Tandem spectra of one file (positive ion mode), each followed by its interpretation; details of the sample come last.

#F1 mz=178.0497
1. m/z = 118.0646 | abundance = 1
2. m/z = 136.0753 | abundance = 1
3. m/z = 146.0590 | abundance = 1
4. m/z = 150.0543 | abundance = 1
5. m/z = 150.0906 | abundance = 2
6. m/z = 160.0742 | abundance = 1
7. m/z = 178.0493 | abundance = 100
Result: Composition C9H8NO3+; not identified further. May be an in-source fragment. Eluted at 2.3 min.

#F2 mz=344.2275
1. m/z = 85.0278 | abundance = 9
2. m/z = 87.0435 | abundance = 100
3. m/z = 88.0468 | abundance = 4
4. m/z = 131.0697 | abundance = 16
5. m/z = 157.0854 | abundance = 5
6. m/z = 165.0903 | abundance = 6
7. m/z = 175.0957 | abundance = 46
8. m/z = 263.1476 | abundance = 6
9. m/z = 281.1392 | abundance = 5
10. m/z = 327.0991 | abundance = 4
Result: [M+NH4]+ of C14H30O8, probably heptaethylene glycol, OCCOCCOCCOCCOCCOCCOCCO. Eluted at 2.4 min.
Possible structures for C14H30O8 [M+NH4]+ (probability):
- heptaethylene glycol, OCCOCCOCCOCCOCCOCCOCCO, p=0.78
- not listed, p=0.22
Peak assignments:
- 85.0278 = C4H5O2+
- 87.0435 = C4H7O2+
- 131.0697 = C6H11O3+
- 157.0854 = C8H13O3+ (C6H21NO5 lost)
- 165.0903 = C10H13O2+ (C4H21NO6 lost)
- 175.0957 = C8H15O4+ (C6H19NO4 lost)
- 263.1476 = C12H23O6+ (C2H11NO2 lost)

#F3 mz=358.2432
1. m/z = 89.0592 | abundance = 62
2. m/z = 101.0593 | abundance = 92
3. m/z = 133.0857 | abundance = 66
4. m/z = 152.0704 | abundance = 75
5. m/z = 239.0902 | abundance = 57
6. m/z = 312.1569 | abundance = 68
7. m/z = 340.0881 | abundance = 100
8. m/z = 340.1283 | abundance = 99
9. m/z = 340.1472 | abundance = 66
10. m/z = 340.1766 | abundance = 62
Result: Ion formula probably C15H36NO8+. This scan alone may not settle the call. Eluted at 2.4 min.

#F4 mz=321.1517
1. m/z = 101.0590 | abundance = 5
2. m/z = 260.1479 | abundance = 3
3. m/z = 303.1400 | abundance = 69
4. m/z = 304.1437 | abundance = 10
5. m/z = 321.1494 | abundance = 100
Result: Mass differences fit H2O to 303.1400. Fragments with one fitting formula: 101.0590 C5H9O2+. Candidate ion formulas, none certain: C18H25O3S+, score 0.28. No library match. Eluted at 2.4 min.

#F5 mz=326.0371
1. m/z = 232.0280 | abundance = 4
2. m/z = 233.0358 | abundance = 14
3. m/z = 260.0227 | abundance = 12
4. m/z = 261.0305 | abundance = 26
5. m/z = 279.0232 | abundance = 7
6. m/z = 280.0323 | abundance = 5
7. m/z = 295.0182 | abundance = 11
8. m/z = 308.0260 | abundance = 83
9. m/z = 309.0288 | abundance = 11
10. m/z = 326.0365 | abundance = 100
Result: [M+H]+ of C11H11N5O3S2, probably Urothion, CSc1c(C(O)CO)sc2nc3nc(N)[nH]c(=O)c3nc12. Class: Pteridines and derivatives. Eluted at 2.4 min.
Possible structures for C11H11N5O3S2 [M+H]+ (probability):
- Urothion, CSc1c(C(O)CO)sc2nc3nc(N)[nH]c(=O)c3nc12, p=0.77
- not listed, p=0.23
Peak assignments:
- 232.0280 = C9H6N5OS+ (C2H6O2S lost)
- 260.0227 = C10H6N5O2S+ (CH6OS lost)
- 261.0305 = C10H7N5O2S+•
- 295.0182 = C10H9N5O2S2+•
- 308.0260 = C11H10N5O2S2+ (H2O lost)
- 326.0365 = precursor

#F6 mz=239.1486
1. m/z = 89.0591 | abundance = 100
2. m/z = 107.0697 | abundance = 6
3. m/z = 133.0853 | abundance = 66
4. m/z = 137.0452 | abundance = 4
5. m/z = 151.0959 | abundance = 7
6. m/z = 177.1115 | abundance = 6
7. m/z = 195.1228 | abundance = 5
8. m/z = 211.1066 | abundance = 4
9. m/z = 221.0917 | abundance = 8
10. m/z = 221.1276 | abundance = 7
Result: [M+H]+ of C10H22O6, probably pentaethylene glycol, OCCOCCOCCOCCOCCO. Eluted at 2.4 min.
Possible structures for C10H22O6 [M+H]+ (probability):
- pentaethylene glycol, OCCOCCOCCOCCOCCO, p=0.83
- not listed, p=0.17
Peak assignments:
- 89.0591 = C4H9O2+ (piece *CCOCCO)
- 107.0697 = C4H11O3+ (piece *OCCOCCO)
- 133.0853 = C6H13O3+ (piece *CCOCCOCCO)
- 151.0959 = C6H15O4+ (piece *OCCOCCOCCO)
- 177.1115 = C8H17O4+ (piece *CCOCCOCCOCCO)

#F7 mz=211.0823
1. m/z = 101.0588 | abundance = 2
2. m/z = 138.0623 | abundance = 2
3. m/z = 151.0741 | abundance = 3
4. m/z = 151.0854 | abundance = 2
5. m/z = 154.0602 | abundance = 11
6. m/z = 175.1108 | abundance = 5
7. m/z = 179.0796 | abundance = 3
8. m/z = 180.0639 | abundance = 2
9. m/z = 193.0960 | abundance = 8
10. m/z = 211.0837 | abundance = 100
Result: Fragments with one fitting formula: 154.0602 C6H8N3O2+, 101.0588 C5H9O2+. Formula: undetermined. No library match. Eluted at 2.4 min.

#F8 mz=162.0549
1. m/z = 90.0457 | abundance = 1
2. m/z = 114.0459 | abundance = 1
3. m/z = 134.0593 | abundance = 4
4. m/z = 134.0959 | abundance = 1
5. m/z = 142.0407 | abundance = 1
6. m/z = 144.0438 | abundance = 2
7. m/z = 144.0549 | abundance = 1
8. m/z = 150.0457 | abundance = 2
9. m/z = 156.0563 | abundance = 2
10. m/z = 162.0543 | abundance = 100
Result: Ion formula probably C9H8NO2+. Eluted at 2.5 min.

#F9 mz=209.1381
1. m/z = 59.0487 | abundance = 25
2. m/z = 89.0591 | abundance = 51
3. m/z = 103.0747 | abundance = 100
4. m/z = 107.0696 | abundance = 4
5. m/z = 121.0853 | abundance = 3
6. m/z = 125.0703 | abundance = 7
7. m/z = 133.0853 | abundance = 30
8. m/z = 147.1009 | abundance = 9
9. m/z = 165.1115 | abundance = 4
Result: [M+H]+ of C9H20O5, probably COCCOCCOCCOCCO. Class: Organooxygen compounds. Eluted at 2.5 min.
Possible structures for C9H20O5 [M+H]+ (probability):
- COCCOCCOCCOCCO, p=0.82
- not listed, p=0.18
Peak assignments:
- 59.0487 = C3H7O+ (C6H14O4 lost)
- 89.0591 = C4H9O2+ (C5H12O3 lost)
- 103.0747 = C5H11O2+ (piece *CCOCCOC)
- 133.0853 = C6H13O3+ (C3H8O2 lost)
- 147.1009 = C7H15O3+ (piece *CCOCCOCCOC)
- 165.1115 = C7H17O4+ (C2H4O lost)

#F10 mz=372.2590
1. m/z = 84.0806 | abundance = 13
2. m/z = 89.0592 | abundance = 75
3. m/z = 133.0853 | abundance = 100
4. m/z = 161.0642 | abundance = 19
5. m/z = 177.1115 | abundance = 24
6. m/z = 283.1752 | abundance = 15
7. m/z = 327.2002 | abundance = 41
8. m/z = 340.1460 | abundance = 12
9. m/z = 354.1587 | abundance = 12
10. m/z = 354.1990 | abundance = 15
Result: C16H38NO8+; most likely C16H34O8 as [M+NH4]+. No structure assigned. This scan alone may not settle the call. Eluted at 2.6 min.
Possible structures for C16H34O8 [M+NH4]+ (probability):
- CCOCCOCCOCCOCCOCCOCCOCCO, p=0.16
- not listed, p=0.84
Peak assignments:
- 89.0592 = C4H9O2+
- 133.0853 = C6H13O3+
- 177.1115 = C8H17O4+ (C8H21NO4 lost)
- 327.2002 = C14H31O8+ (C2H7N lost)

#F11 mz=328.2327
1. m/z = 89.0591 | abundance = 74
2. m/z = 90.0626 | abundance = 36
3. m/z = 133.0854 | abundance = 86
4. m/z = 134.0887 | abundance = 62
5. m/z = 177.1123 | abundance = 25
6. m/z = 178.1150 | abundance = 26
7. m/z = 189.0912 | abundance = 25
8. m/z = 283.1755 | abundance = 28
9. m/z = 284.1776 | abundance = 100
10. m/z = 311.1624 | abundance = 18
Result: Ion formula probably C14H34NO7+. This scan alone may not settle the call. Much of the strong signal is not assigned to this ion. Eluted at 2.6 min.

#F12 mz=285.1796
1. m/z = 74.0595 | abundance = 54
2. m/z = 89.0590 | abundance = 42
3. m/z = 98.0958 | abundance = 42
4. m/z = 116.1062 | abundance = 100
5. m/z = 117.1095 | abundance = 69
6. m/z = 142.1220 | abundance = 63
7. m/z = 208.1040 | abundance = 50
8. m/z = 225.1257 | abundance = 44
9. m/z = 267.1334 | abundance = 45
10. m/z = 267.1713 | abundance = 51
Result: Fragments with one fitting formula: 142.1220 C8H16NO+, 116.1062 C6H14NO+, 98.0958 C6H12N+, 89.0590 C4H9O2+, 74.0595 C3H8NO+. Formula: undetermined. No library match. Eluted at 2.6 min.

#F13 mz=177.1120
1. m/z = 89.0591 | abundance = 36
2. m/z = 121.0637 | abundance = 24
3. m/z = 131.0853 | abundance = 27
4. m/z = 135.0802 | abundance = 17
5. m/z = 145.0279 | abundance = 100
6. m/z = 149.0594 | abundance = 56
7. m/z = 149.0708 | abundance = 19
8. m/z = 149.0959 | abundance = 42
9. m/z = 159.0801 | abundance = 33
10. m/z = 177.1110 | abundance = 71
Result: C8H17O4+; most likely C8H16O4 as [M+H]+. No structure assigned. Eluted at 2.7 min.

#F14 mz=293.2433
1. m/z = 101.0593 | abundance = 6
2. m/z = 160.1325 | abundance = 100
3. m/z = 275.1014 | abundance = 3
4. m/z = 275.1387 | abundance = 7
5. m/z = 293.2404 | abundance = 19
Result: Tentatively Edetol, CC(O)CN(CCN(CC(C)O)CC(C)O)CC(C)O or a related isomer (C14H32N2O4, [M+H]+). Eluted at 2.7 min.
Possible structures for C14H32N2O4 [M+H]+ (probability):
- Edetol, CC(O)CN(CCN(CC(C)O)CC(C)O)CC(C)O, p=0.35
- not listed, p=0.65
Peak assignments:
- 101.0593 = C5H9O2+ (C9H24N2O2 lost)
- 160.1325 = C8H18NO2+ (C6H15NO2 lost)
- 293.2404 = precursor

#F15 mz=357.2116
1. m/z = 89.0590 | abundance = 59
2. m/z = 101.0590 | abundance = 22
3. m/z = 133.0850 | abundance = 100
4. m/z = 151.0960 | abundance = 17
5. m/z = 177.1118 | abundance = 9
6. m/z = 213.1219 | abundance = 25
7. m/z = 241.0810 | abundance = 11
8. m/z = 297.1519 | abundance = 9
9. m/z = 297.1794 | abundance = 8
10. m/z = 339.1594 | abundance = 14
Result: Candidate ion formulas, none certain: C15H33O9+, score 0.68. If right, neutral C15H32O9, [M+H]+. Assuming C15H33O9+: fragments: 297.1519 C12H25O8+, 177.1118 C8H17O4+, 151.0960 C6H15O4+, 133.0850 C6H13O3+, 101.0590 C5H9O2+, 89.0590 C4H9O2+. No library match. Eluted at 2.7 min.

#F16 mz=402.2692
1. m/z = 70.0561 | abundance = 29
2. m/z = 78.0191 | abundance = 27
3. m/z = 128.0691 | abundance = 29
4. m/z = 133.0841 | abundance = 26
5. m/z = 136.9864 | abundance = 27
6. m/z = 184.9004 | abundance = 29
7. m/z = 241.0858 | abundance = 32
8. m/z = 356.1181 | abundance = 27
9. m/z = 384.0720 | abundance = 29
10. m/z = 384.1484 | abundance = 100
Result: Ion formula probably C17H40NO9+. This scan alone may not settle the call. Eluted at 2.8 min.

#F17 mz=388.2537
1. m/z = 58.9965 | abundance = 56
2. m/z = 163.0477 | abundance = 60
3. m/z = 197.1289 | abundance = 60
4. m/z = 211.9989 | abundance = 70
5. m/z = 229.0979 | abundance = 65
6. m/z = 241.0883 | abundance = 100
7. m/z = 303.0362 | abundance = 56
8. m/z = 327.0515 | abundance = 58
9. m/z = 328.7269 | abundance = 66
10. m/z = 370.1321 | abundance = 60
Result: Composition C16H38NO9+; not identified further. This scan alone may not settle the call. Eluted at 2.8 min.

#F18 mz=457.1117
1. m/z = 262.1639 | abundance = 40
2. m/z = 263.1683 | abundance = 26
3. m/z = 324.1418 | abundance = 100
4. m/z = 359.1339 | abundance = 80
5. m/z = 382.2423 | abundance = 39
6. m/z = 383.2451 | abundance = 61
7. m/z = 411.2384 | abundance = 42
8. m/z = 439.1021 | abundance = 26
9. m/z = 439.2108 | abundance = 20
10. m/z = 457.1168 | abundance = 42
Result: [M+H]+ of C17H21N4O9P; best candidate, uncertain: flavin mononucleotide, Cc1cc2nc3c(O)nc(=O)nc-3n(CC(O)C(O)C(O)COP(=O)(O)O)c2cc1C. Eluted at 2.8 min.

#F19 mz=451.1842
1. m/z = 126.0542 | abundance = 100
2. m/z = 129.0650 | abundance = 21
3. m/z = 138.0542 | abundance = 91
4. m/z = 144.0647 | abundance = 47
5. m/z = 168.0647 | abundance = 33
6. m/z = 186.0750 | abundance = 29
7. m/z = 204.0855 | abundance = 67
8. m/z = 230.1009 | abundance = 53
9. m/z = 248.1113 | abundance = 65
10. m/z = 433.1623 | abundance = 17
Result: Fragments with one fitting formula: 168.0647 C8H10NO3+, 144.0647 C6H10NO3+, 138.0542 C7H8NO2+, 129.0650 C5H9N2O2+, 126.0542 C6H8NO2+. Formula: undetermined. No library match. Eluted at 2.9 min.

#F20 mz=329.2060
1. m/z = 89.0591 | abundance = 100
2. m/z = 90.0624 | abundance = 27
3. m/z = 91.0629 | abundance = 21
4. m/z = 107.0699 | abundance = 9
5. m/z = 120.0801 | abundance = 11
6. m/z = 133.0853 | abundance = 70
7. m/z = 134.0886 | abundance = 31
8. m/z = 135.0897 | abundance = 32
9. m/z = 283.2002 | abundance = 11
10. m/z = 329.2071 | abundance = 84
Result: Ion formula probably C16H29N2O5+. This scan alone may not settle the call. Eluted at 3.0 min.
Peak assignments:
- 89.0591 = C4H9O2+
- 107.0699 = C4H11O3+
- 120.0801 = C8H10N+
- 133.0853 = C6H13O3+ (C10H16N2O2 lost)
- 283.2002 = C15H27N2O3+ (CH2O2 lost)
- 329.2071 = precursor

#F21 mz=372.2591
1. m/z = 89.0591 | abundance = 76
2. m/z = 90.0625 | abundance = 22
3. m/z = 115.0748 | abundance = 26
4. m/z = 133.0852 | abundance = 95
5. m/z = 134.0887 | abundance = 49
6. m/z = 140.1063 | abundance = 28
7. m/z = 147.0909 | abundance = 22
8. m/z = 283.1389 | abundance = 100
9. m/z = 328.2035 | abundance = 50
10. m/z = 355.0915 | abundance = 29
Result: Ion formula probably C16H38NO8+. Much of the strong signal is not assigned to this ion. Eluted at 3.0 min.

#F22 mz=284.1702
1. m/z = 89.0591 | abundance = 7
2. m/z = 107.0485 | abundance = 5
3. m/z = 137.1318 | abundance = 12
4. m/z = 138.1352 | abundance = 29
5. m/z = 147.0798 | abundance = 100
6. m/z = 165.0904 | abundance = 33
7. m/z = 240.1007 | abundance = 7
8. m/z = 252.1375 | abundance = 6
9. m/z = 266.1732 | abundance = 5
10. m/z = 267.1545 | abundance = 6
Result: [M+NH4]+ of C11H22O7; best candidate, uncertain: COC(=O)COCCOCCOCCOCCO. This scan alone may not settle the call. Eluted at 3.0 min.
Possible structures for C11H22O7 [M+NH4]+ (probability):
- COC(=O)COCCOCCOCCOCCO, p=0.62
- not listed, p=0.38
Peak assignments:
- 89.0591 = C4H9O2+ (C7H17NO5 lost)
- 107.0485 = C7H7O+ (C4H19NO6 lost)
- 137.1318 = C10H17+ (CH9NO7 lost)
- 147.0798 = C10H11O+ (CH15NO6 lost)
- 165.0904 = C10H13O2+ (CH13NO5 lost)

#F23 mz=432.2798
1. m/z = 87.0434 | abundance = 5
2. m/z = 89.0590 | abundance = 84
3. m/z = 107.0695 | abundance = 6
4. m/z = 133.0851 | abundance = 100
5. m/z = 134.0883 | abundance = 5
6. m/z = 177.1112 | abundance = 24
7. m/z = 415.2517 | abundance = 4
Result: [M+NH4]+ of C18H38O10, probably Nonaethylene glycol, OCCOCCOCCOCCOCCOCCOCCOCCOCCO. Eluted at 3.1 min.
Possible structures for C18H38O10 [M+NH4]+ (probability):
- Nonaethylene glycol, OCCOCCOCCOCCOCCOCCOCCOCCOCCO, p=0.88
- not listed, p=0.12
Peak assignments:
- 87.0434 = C4H7O2+
- 89.0590 = C4H9O2+ (piece *CCOCCO)
- 107.0695 = C4H11O3+ (piece *OCCOCCO)
- 133.0851 = C6H13O3+ (piece *CCOCCOCCO)
- 177.1112 = C8H17O4+ (piece *CCOCCOCCOCCO)

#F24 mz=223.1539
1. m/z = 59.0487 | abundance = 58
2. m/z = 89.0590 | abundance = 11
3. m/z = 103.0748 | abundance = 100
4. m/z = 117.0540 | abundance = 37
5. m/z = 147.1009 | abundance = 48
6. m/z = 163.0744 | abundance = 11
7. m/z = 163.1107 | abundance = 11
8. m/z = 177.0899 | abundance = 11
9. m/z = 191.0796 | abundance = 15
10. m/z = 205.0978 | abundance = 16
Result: Candidate ion formulas, none certain: C10H23O5+, score 0.67. If right, neutral C10H22O5, [M+H]+. Assuming C10H23O5+: peaks explained: 147.1009 C7H15O3+, 117.0540 C5H9O3+, 103.0748 C5H11O2+, 89.0590 C4H9O2+, 59.0487 C3H7O+. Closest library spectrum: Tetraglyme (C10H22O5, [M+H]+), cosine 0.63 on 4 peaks; too weak to name it. Eluted at 3.2 min.

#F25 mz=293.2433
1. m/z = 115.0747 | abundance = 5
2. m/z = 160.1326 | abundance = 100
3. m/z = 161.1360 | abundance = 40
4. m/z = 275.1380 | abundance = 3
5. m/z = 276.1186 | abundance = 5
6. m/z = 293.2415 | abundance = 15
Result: [M+H]+ of C14H32N2O4; best candidate, uncertain: Edetol, CC(O)CN(CCN(CC(C)O)CC(C)O)CC(C)O. This scan alone may not settle the call. Eluted at 3.2 min.
Possible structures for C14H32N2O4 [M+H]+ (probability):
- Edetol, CC(O)CN(CCN(CC(C)O)CC(C)O)CC(C)O, p=0.66
- not listed, p=0.34
Peak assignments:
- 115.0747 = C6H11O2+ (C8H22N2O2 lost)
- 160.1326 = C8H18NO2+ (C6H15NO2 lost)
- 293.2415 = precursor

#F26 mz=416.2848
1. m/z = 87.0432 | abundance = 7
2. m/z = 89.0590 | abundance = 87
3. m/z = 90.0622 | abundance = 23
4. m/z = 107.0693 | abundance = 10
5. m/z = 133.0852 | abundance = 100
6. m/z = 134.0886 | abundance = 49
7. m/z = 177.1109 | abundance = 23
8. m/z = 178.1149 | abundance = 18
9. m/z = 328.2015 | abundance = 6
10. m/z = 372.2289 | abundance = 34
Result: C18H42NO9+; most likely C18H38O9 as [M+NH4]+. No structure assigned. Eluted at 3.2 min.
Possible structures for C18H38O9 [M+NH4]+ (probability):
- 3,6,9,12,15,18,21,24-octaoxahexacosan-1-ol, CCOCCOCCOCCOCCOCCOCCOCCOCCO, p=0.48
- OCCOCCOCCOCCCCOCCOCCOCCOCCO, p=0.06
- not listed, p=0.46
Peak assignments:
- 87.0432 = C4H7O2+
- 89.0590 = C4H9O2+
- 107.0693 = C4H11O3+
- 133.0852 = C6H13O3+
- 177.1109 = C8H17O4+

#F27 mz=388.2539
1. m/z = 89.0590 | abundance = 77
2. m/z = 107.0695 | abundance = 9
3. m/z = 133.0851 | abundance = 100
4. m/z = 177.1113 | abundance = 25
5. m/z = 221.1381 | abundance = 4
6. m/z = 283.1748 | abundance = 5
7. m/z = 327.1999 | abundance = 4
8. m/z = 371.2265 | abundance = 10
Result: [M+NH4]+ of C16H34O9, probably Octaethylene glycol, OCCOCCOCCOCCOCCOCCOCCOCCO. Eluted at 3.2 min.
Possible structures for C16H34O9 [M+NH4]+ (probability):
- Octaethylene glycol, OCCOCCOCCOCCOCCOCCOCCOCCO, p=0.89
- not listed, p=0.11
Peak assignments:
- 89.0590 = C4H9O2+ (piece *CCOCCO)
- 107.0695 = C4H11O3+ (piece *OCCOCCO)
- 133.0851 = C6H13O3+ (piece *CCOCCOCCO)
- 177.1113 = C8H17O4+ (piece *CCOCCOCCOCCO)
- 371.2265 = C16H35O9+ (NH3 lost)

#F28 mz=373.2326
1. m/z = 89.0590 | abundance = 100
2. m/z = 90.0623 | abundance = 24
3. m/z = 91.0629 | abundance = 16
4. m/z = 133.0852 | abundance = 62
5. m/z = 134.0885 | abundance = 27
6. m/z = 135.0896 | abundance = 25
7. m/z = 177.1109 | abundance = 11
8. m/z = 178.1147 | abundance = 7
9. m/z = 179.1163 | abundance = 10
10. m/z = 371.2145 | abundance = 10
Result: Fragments with one fitting formula: 133.0852 C6H13O3+, 89.0590 C4H9O2+. Candidate ion formulas, none certain: C18H33N2O6+, score 0.13. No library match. Eluted at 3.2 min.

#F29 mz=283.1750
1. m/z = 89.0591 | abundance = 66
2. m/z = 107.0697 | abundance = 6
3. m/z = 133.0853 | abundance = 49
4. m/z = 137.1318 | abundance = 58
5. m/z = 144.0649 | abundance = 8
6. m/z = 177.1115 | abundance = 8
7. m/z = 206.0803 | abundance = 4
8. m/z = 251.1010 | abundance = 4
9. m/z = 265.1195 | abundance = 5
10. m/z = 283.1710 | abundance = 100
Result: Candidate ion formulas, none certain: C12H27O7+, score 0.71. If right, neutral C12H26O7, [M+H]+. Assuming C12H27O7+: fragment formulas: 177.1115 C8H17O4+, 137.1318 C10H17+, 133.0853 C6H13O3+, 107.0697 C4H11O3+, 89.0591 C4H9O2+. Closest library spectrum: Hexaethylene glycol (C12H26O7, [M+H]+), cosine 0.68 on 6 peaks; too weak to name it. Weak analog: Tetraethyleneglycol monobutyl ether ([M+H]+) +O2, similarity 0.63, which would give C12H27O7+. Eluted at 3.3 min.

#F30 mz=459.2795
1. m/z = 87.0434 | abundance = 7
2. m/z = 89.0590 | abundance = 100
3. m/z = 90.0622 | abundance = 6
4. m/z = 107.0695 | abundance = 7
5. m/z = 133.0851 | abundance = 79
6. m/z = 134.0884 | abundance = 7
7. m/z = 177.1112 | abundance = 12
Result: [M+H]+ of C20H42O11; best candidate, uncertain: decaethylene glycol, OCCOCCOCCOCCOCCOCCOCCOCCOCCOCCO. Eluted at 3.3 min.
Possible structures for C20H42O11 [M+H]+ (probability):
- decaethylene glycol, OCCOCCOCCOCCOCCOCCOCCOCCOCCOCCO, p=0.70
- not listed, p=0.30
Peak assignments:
- 87.0434 = C4H7O2+
- 89.0590 = C4H9O2+
- 107.0695 = C4H11O3+
- 133.0851 = C6H13O3+
- 177.1112 = C8H17O4+

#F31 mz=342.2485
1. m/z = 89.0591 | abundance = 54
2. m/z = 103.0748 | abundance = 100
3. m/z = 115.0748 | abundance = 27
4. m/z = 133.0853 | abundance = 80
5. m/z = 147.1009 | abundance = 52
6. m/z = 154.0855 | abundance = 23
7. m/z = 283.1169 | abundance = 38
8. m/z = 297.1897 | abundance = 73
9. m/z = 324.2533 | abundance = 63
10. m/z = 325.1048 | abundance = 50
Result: Ion formula probably C15H36NO7+. This scan alone may not settle the call. Eluted at 3.3 min.
Peak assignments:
- 89.0591 = C4H9O2+
- 103.0748 = C5H11O2+
- 115.0748 = C6H11O2+
- 133.0853 = C6H13O3+
- 147.1009 = C7H15O3+ (C8H21NO4 lost)
- 154.0855 = C8H12NO2+ (C7H24O5 lost)
- 297.1897 = C13H29O7+ (C2H7N lost)

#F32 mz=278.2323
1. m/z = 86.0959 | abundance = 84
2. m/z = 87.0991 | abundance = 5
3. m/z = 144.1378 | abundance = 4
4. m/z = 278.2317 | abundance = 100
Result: Ion formula probably C14H32NO4+. Eluted at 3.3 min.
Peak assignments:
- 86.0959 = C5H12N+ (C9H20O4 lost)
- 144.1378 = C8H18NO+ (C6H14O3 lost)
- 278.2317 = precursor

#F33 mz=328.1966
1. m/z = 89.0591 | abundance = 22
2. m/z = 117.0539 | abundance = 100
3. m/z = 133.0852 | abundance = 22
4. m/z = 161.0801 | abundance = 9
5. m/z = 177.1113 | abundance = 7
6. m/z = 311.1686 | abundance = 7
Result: [M+NH4]+ of C13H26O8, probably COC(=O)COCCOCCOCCOCCOCCO. Eluted at 3.4 min.
Possible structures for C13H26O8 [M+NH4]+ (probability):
- COC(=O)COCCOCCOCCOCCOCCO, p=0.73
- not listed, p=0.27
Peak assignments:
- 89.0591 = C4H9O2+ (piece *CCOCCO)
- 117.0539 = C5H9O3+
- 133.0852 = C6H13O3+ (piece *CCOCCOCCO)
- 161.0801 = C7H13O4+ (C6H17NO4 lost)
- 177.1113 = C8H17O4+ (piece *CCOCCOCCOCCO)
- 311.1686 = C13H27O8+ (NH3 lost)

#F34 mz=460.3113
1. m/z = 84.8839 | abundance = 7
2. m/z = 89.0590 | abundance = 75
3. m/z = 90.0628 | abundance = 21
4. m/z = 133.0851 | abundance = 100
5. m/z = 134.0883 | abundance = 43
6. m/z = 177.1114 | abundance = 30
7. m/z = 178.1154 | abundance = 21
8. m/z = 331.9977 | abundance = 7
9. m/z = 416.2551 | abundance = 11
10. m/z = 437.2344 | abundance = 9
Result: C20H46NO10+; most likely C20H42O10 as [M+NH4]+. No structure assigned. This scan alone may not settle the call. Eluted at 3.4 min.
Possible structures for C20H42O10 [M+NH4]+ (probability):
- OCCOCCOCCOCCOCCCCOCCOCCOCCOCCO, p=0.26
- PEG-10EO, CCOCCOCCOCCOCCOCCOCCOCCOCCOCCO, p=0.07
- not listed, p=0.67
Peak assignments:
- 89.0590 = C4H9O2+
- 133.0851 = C6H13O3+
- 177.1114 = C8H17O4+

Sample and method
Source given for the study: environmental samples
Instrument: LTQ Orbitrap Elite
Material: seawater or river water
Setting: river water (Tijuana River)
Method: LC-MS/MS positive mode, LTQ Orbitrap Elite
Latitude and longitude as deposited: 32.55 N, 117.08 W
Extract: PPL solid-phase extraction
Site: Tijuana River
Title: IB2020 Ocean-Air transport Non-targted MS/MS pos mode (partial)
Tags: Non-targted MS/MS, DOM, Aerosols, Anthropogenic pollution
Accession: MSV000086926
